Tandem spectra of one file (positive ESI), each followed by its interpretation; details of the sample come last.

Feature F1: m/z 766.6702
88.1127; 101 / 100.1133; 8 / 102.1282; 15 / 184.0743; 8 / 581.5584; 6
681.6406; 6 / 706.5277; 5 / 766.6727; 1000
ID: Small ions: 102.1282 C6H16N+, 88.1127 C5H14N+. Retention 9.3 min.

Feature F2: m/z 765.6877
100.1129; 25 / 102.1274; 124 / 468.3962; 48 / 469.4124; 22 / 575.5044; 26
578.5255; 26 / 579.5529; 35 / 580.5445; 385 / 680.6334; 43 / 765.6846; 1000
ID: Small ions: 102.1274 C6H16N+, 100.1129 C6H14N+. Retention 9.3 min.

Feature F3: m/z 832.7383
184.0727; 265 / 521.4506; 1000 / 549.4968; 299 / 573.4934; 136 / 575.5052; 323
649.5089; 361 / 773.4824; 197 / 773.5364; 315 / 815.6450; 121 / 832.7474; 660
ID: Ion formula C52H98NO6+; adduct and structure open. A better scan would help confirm this. Retention 9.4 min.

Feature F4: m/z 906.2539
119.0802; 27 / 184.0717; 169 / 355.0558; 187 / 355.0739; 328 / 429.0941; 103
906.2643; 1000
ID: Likely siloxane background ion. A better scan would help confirm this. Estimated probability 0.93. Retention 9.4 min.

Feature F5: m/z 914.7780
285.2228; 104 "C20H29O+" / 577.5186; 456 "C37H69O4+" / 595.4714; 197 / 601.5198; 256 "C39H69O4+" / 603.5352; 114 "C39H71O4+"
615.4976; 597 "C39H67O5+" / 617.5121; 436 "C39H69O5+" / 623.4996; 128 / 879.7428; 1000 "C57H99O6+" / 897.7487; 644
ID: Ion formula probably C57H104NO7+. Retention 9.4 min.

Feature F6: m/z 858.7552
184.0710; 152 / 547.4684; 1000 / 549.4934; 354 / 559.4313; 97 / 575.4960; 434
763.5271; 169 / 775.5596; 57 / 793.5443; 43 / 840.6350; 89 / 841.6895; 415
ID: Ion formula probably C54H100NO6+. A better scan would help confirm this. Retention 9.4 min.

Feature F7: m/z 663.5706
161.1340; 30 / 233.2307; 35 / 243.2093; 39 / 277.2156; 118 "C18H29O2+" / 287.2737; 43 "C21H35+"
295.2267; 285 "C18H31O3+" / 369.3536; 1000 "C27H45+" / 607.3901; 63 / 663.5631; 293
ID: C45H75O3+; most likely C45H74O3 as [M+H]+. No structure assigned. Likely class: Steroids and steroid derivatives. Estimated probability 0.98. Retention 9.5 min.
Structure candidates for C45H74O3 [M+H]+, most likely first: CCCCCc1oc(CCCCCCC(=O)OC2CCC3(C)C(=CCC4C3CCC3(C)C(C(C)CCCC(C)C)CCC43)C2)c(C)c1C (0.14) | not listed (0.86)

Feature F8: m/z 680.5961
161.1305; 79 / 277.2149; 171 / 295.2262; 394 "C18H31O3+" / 369.3522; 866 "C27H45+" / 439.2008; 118
495.2671; 89 / 551.3307; 144 / 607.4009; 255 / 663.4491; 575 / 663.5691; 1000 "C45H75O3+"
ID: Ion formula probably C45H78NO3+. This ion alone may not settle the call. Estimated probability 0.87. Retention 9.5 min.

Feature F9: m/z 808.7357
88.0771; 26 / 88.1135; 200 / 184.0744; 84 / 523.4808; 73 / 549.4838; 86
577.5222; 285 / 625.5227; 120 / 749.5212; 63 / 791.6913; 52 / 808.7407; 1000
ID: Ion formula C50H98NO6+; adduct and structure open. A better scan would help confirm this. Retention 9.5 min.

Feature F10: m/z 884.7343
337.2702; 24 / 573.4911; 281 "C37H65O4+" / 575.5023; 549 "C37H67O4+" / 597.4963; 24 / 599.5057; 25 "C39H67O4+"
601.5256; 23 / 625.5103; 28 / 849.6942; 21 / 867.7114; 106 "C55H95O7+" / 884.7373; 1000 "C55H98NO7+ (precursor)"
ID: Ion formula probably C55H98NO7+. Retention 9.5 min.

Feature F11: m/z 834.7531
88.1131; 330 / 184.0764; 291 "C12H10NO+" / 523.4709; 1000 "C33H63O4+" / 547.4505; 114 / 549.5054; 263
575.5012; 482 "C37H67O4+" / 577.5194; 577 "C37H69O4+" / 603.5263; 120 "C38H69NO4+•" / 775.5210; 204 / 817.7149; 209
ID: Ion formula probably C52H100NO6+. Estimated probability 0.63. Retention 9.6 min.

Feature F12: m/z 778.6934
473.3275; 80 / 479.4059; 77 / 481.4230; 189 "C30H57O4+" / 505.4257; 92 "C32H57O4+" / 519.4354; 122
561.4921; 80 "C36H65O4+" / 575.5048; 74 "C37H67O4+" / 577.5152; 75 / 743.6282; 239 / 778.6897; 1000 "C48H92NO6+ (precursor)"
ID: Ion formula C48H92NO6+; adduct and structure open. Likely class: Glycerolipids. Estimated probability 0.96. Retention 9.7 min.

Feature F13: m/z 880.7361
559.4784; 70 / 561.4905; 122 "C36H65O4+" / 583.4682; 69 / 585.4813; 99 / 587.4959; 40
798.6697; 86 "C51H90O6+•" / 822.6772; 87 "C53H90O6+•" / 845.6685; 40 / 863.7026; 58 / 880.7363; 1000 "C56H98NO6+ (precursor)"
ID: Ion formula probably C56H98NO6+. Estimated probability 0.77. Retention 9.8 min.

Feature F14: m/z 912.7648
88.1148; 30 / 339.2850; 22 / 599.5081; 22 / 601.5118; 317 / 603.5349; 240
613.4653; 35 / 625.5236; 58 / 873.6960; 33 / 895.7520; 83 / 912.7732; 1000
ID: Ion formula C57H102NO7+; adduct and structure open. A better scan would help confirm this. Retention 9.8 min.

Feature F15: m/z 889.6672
88.0802; 8 / 88.1139; 120 / 575.4972; 21 "C39H68K+" / 576.5135; 21 "C37H68O4+•" / 577.4960; 11
577.5271; 56 / 578.5211; 77 "C39H71K+•" / 601.5187; 36 "C39H69O4+" / 602.5222; 63 "C41H71K+•" / 889.6699; 1000 "C55H94KO6+ (precursor)"
ID: Ion formula C55H94KO6+; adduct and structure open. This ion alone may not settle the call. Estimated probability 0.94. Retention 9.9 min.

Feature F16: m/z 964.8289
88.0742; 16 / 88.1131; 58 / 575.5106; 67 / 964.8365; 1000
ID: Ion formula probably C62H110NO6+. A better scan would help confirm this. Estimated probability 0.77. Retention 9.9 min.

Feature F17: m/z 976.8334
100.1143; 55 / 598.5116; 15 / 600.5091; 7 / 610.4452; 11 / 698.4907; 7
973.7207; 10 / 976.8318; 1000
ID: Ion formula probably C63H110NO6+. Retention 9.9 min.

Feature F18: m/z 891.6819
88.1124; 135 / 89.1165; 13 / 575.4955; 20 "C39H68K+" / 576.4869; 10 / 577.5202; 24 "C37H69O4+"
578.5194; 17 "C39H71K+•" / 603.5345; 22 "C39H71O4+" / 604.5421; 66 "C39H72O4+•" / 806.5895; 10 / 891.6820; 1000 "C55H96KO6+ (precursor)"
ID: Ion formula C55H96KO6+; adduct and structure open. Likely class: Glycerolipids. This ion alone may not settle the call. Estimated probability 0.96. Retention 10.1 min.

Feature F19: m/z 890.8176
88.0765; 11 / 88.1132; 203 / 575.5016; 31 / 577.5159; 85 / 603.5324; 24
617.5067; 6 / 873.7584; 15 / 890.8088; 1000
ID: Small ions: 88.1132 C5H14N+, 88.0765 C4H10NO+. Retention 10.1 min.

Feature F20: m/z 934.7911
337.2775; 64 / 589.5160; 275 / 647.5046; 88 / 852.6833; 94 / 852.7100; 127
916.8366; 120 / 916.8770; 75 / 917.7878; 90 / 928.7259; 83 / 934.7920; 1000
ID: Ion formula probably C60H104NO6+. A better scan would help confirm this. Retention 10.2 min.

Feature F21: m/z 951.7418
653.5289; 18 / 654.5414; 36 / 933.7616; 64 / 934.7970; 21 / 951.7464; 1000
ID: Ion formula C61H100NaO6+; adduct and structure open. This ion alone may not settle the call. Retention 10.2 min.

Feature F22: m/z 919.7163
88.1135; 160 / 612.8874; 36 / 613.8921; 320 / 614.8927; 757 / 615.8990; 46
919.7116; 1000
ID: Ion formula C57H100KO6+; adduct and structure open. This ion alone may not settle the call. Retention 10.3 min.

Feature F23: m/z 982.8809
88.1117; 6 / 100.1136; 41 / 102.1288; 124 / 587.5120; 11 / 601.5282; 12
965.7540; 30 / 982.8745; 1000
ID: Ion formula probably C63H116NO6+. Estimated probability 0.82. Retention 10.3 min.

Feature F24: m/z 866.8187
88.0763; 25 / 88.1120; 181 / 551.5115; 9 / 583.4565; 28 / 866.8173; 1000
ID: Ion formula probably C54H108NO6+. Estimated probability 0.84. Retention 10.3 min.

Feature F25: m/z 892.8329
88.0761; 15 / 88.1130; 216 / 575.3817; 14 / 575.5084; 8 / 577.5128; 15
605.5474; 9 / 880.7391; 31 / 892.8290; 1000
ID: Ion formula probably C56H110NO6+. A better scan would help confirm this. Estimated probability 0.81. Retention 10.3 min.

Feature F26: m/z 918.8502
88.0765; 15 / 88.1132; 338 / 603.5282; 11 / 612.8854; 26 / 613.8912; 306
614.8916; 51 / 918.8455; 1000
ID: Ion formula probably C58H112NO6+. Retention 10.3 min.

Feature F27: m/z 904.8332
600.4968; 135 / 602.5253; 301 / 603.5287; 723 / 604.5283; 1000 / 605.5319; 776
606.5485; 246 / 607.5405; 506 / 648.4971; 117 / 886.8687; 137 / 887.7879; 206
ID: Ion formula probably C57H110NO6+. This spectrum alone may not be enough to confirm it. Retention 10.4 min.

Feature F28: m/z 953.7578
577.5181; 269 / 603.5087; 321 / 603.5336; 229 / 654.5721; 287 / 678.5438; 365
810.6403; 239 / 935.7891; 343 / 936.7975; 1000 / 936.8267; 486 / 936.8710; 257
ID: Ion formula C61H102NaO6+; adduct and structure open. This ion alone may not settle the call. Retention 10.4 min.

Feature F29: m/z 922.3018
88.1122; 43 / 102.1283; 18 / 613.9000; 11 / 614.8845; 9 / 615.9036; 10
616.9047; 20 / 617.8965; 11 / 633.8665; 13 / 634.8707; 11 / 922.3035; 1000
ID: Small ions: 102.1283 C6H16N+, 88.1122 C5H14N+. Retention 10.5 min.

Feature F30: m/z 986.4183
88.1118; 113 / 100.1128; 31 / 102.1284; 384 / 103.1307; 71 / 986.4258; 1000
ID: Small ions: 102.1284 C6H16N+, 100.1128 C6H14N+, 88.1118 C5H14N+. Retention 10.5 min.

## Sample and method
Method: positive mode
Run type: pooled QC
Title: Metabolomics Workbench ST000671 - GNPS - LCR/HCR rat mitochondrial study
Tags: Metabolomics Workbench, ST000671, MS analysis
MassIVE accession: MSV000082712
